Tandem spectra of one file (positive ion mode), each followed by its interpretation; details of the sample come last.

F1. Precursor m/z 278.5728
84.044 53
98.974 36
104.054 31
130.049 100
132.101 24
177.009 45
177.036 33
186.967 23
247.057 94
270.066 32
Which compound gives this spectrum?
No confident formula. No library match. Retention time: 36 s.

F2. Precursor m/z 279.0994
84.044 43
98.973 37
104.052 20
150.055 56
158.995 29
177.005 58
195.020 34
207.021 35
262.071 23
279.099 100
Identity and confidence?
Ion formula probably C10H19N2O5S+. A better scan would help confirm this. Retention time: 75 s.

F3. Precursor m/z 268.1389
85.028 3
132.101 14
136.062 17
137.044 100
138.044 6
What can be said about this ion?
C11H18N5O3+; most likely C11H17N5O3 as [M+H]+. No structure assigned. Class: Carboxylic acids and derivatives. Retention time: 31 s.
Peak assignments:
137.044 C5H5N4O+
136.062 C7H8N2O+•
132.101 C6H14NO2+

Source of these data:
Organism or sample type: Mus musculus
Mass spectrometer: maXis
This injection: health: autism spectrum disorder model
Title: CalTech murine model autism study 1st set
